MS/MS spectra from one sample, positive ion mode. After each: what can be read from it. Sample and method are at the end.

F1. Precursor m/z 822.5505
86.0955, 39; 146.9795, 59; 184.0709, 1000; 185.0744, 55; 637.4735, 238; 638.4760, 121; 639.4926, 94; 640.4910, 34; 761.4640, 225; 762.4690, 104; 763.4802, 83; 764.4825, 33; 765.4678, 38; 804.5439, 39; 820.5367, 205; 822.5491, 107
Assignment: Ion formula probably C44H80NNaO9P+. The selected precursor is its M+2 isotope peak. tR 539 s.

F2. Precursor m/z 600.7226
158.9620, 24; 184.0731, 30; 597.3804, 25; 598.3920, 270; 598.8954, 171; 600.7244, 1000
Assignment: Likely inorganic or metal-containing ion. A better scan would help confirm this. tR 542 s.

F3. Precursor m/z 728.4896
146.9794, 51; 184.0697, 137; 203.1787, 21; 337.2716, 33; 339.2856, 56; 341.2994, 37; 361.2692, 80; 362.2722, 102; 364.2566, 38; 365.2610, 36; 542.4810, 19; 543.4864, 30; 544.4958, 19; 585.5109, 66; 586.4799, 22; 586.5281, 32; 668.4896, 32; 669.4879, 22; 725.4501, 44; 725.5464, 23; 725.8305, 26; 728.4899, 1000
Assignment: Ion formula probably C39H71NO9P+. A better scan would help confirm this. tR 546 s.

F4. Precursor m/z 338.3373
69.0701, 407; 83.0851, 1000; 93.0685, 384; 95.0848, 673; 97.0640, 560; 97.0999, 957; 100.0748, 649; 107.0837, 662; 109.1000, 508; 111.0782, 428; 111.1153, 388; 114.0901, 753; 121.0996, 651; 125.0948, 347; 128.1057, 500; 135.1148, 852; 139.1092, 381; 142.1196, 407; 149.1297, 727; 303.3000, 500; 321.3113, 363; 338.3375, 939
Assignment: Losses from the precursor: NH3 to 321.3113, H2O + NH3 to 303.3000. Fragments with one fitting formula: 95.0848 C7H11+, 83.0851 C6H11+, 69.0701 C5H9+. tR 547 s.

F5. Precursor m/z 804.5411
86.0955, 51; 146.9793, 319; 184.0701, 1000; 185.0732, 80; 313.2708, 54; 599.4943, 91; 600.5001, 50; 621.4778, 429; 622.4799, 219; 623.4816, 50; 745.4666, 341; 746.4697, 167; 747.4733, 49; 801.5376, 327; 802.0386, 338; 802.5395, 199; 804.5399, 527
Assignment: Losses from the precursor: C3H9N to 745.4666. Fragments with one fitting formula: 86.0955 C5H12N+. tR 551 s.

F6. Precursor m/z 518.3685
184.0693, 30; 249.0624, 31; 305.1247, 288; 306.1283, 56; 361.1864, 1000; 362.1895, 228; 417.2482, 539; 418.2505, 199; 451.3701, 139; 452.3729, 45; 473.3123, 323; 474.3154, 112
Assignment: Ranked ion formulas (unconfirmed): C27H52NO8+ (score 0.34, explains 62%). Losses from the precursor: C2H7N to 473.3123. tR 553 s.

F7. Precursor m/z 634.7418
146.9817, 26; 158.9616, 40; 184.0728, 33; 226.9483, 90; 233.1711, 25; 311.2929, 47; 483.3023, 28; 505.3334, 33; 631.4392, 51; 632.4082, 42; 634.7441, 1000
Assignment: Likely inorganic or metal-containing ion. A better scan would help confirm this. tR 554 s.

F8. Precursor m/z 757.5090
146.9807, 112 <C3HNO6+•>; 184.0695, 723; 185.0738, 54; 549.4788, 55; 550.4848, 24; 571.4578, 37; 572.4671, 30 <C36H62NO4+>; 601.5071, 27; 695.4502, 43; 698.4508, 25; 754.5220, 96; 755.4964, 121; 757.5101, 1000 <C40H74N2O9P+ precursor>
Assignment: Tentatively the lipid PS O-34:5 (C40H70NO9P, [M+NH4]+). A better scan would help confirm this. tR 557 s.

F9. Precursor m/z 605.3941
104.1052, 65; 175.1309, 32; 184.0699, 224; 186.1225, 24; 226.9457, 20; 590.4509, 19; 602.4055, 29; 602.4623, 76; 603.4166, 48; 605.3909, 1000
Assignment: Ion formula probably C30H58N2O8P+. A better scan would help confirm this. tR 559 s.

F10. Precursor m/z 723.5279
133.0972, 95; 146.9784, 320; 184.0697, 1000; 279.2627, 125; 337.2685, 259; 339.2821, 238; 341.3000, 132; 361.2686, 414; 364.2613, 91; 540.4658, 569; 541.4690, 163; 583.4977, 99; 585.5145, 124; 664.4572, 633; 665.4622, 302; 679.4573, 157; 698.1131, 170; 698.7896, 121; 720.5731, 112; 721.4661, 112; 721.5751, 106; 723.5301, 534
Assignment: Losses from the precursor: C3H9N to 664.4572. tR 559 s.

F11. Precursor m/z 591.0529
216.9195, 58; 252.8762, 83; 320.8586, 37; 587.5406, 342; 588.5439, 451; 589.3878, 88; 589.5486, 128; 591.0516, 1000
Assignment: Likely inorganic or metal-containing ion. tR 562 s.

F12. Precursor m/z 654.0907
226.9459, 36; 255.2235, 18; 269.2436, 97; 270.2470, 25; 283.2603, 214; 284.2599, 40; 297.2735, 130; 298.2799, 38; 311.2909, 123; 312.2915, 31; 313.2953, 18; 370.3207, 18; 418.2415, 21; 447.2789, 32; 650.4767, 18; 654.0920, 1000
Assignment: Likely inorganic or metal-containing ion. A better scan would help confirm this. tR 565 s.

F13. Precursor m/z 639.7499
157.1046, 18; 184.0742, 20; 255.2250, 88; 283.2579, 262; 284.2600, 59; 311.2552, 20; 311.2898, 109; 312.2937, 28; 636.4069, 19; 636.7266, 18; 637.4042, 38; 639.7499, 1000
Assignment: Likely inorganic or metal-containing ion. A better scan would help confirm this. tR 565 s.

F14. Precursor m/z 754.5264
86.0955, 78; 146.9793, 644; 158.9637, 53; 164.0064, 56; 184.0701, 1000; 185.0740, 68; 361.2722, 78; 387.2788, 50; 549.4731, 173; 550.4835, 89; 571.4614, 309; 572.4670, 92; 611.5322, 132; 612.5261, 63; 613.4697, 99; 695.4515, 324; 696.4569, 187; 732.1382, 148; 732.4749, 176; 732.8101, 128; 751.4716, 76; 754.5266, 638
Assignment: Losses from the precursor: C3H9N to 695.4515. Fragments with one fitting formula: 86.0955 C5H12N+. tR 566 s.

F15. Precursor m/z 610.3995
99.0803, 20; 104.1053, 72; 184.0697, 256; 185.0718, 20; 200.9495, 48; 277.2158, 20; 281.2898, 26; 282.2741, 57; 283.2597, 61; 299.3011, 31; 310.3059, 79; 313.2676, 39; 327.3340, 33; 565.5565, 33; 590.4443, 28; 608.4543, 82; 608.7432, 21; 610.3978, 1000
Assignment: Ion formula probably C35H58NNaO4P+. A better scan would help confirm this. tR 570 s.

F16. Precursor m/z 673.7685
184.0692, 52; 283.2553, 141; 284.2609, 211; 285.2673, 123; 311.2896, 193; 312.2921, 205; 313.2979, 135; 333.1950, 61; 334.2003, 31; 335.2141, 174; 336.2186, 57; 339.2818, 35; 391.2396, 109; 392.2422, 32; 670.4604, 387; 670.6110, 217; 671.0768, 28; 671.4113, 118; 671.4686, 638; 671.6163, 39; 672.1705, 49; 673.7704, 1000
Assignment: Likely inorganic or metal-containing ion. A better scan would help confirm this. tR 575 s.

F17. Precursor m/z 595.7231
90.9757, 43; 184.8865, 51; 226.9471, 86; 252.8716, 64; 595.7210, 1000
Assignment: Likely inorganic or metal-containing ion. A better scan would help confirm this. tR 575 s.

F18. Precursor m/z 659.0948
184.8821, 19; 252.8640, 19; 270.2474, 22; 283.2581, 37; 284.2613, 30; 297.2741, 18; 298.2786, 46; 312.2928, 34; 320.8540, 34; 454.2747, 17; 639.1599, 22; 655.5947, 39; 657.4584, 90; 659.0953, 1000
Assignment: Likely inorganic or metal-containing ion. A better scan would help confirm this. tR 579 s.

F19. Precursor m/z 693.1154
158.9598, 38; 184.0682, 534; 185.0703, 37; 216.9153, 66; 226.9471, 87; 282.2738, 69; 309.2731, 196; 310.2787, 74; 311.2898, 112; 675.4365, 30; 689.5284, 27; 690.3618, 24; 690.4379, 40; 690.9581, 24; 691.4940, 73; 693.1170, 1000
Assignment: Likely inorganic or metal-containing ion. A better scan would help confirm this. tR 588 s.

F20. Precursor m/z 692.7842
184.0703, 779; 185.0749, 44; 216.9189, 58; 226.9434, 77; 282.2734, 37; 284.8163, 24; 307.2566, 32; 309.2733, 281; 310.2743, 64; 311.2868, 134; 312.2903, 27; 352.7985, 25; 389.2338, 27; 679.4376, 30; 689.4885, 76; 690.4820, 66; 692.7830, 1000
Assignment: Likely inorganic or metal-containing ion. A better scan would help confirm this. tR 590 s.

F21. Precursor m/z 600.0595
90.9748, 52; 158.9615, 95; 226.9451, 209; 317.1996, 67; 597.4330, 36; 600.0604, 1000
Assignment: Likely inorganic or metal-containing ion. tR 590 s.

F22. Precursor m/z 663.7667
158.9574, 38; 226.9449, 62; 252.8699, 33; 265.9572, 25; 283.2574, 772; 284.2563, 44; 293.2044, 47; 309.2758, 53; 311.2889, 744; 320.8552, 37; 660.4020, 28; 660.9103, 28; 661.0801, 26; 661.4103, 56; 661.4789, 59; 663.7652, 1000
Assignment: Likely inorganic or metal-containing ion. A better scan would help confirm this. tR 594 s.

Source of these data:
Source: Mus musculus
Mass spectrometer: impact
Preparation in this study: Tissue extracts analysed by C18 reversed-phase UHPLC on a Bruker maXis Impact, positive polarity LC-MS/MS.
This injection: treatment: Trichomonas colonization; method: C18 RP-UHPLC positive maXis Impact; material: uterus
Repository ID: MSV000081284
